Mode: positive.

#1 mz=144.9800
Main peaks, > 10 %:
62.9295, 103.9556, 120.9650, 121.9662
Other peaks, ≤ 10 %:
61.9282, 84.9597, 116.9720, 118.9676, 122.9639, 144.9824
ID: Likely inorganic or metal-containing ion. Estimated probability 0.80. It comes off at 7.5 min.

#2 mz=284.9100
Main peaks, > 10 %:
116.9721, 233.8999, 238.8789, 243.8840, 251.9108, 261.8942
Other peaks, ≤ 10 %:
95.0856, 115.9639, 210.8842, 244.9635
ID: Likely inorganic or metal-containing ion. Estimated probability 0.80. It comes off at 7.5 min.

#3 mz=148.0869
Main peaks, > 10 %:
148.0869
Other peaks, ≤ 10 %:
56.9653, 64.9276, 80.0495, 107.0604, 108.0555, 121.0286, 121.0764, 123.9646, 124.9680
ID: Best ion formula, uncertain: C8H10N3+. It comes off at 7.6 min.

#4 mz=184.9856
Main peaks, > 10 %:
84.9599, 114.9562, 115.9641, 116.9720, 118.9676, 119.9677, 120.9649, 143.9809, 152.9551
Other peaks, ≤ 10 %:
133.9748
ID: Likely inorganic or metal-containing ion. Estimated probability 0.80. It comes off at 7.6 min.

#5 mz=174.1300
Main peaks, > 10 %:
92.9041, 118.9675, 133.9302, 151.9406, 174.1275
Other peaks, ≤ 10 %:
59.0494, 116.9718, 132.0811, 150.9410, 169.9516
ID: By mass alone: 132.0811 C9H10N+. No formula scored well. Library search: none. It comes off at 7.6 min.

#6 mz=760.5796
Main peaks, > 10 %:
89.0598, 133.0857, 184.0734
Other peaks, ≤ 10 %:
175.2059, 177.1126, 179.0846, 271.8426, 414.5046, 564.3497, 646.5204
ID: By mass alone: 133.0857 C6H13O3+, 89.0598 C4H9O2+. Commonly read as 133.0857 (polyethylene glycol unit), 89.0598 (polyethylene glycol unit), though other structures fit. No formula scored well. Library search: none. It comes off at 7.6 min.

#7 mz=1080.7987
Main peaks, > 10 %:
57.0340 [C3H5O+], 59.0496 [C3H7O+], 117.0911 [C6H13O2+]
Other peaks, ≤ 10 %:
99.0805, 115.0754 [C6H11O2+], 121.9595, 175.1330 [C9H19O3+], 304.8625, 941.4797, 944.1235
ID: [M+NH4]+ of C54H110O19; best candidate, uncertain: CC(O)COC(C)COC(C)COC(C)COC(C)COC(C)COC(C)COC(C)COC(C)COC(C)COC(C)COC(C)COC(C)COC(C)COC(C)COC(C)COC(C)COC(C)CO. Likely class: Organooxygen compounds. Estimated probability 0.56. It comes off at 7.6 min.
Ranked candidates for C54H110O19 [M+NH4]+: CC(O)COC(C)COC(C)COC(C)COC(C)COC(C)COC(C)COC(C)COC(C)COC(C)COC(C)COC(C)COC(C)COC(C)COC(C)COC(C)COC(C)COC(C)CO, p=56%; none of these, p=44%

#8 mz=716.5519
Main peaks, > 10 %:
89.0598 [C4H9O2+], 133.0858 [C6H13O3+], 177.1123 [C8H17O4+]
Other peaks, ≤ 10 %:
87.0441 [C4H7O2+], 503.3040
ID: Likely formula C36H74O12 ([M+NH4]+, ion C36H78NO12+). Likely class: Organooxygen compounds. Estimated probability 0.76. It comes off at 7.6 min.
Ranked candidates for C36H74O12 [M+NH4]+: CCCCCCCCCCCCCCOCCOCCOCCOCCOCCOCCOCCOCCOCCOCCOCCO, p=46%; none of these, p=54%

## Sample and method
Species: Mus musculus
Instrument: Q Exactive
Preparation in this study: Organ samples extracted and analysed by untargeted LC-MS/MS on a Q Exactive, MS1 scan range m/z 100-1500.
Sex: female
Material: brain
Dataset: ABX 3D Mouse Plates 22-28
Accession: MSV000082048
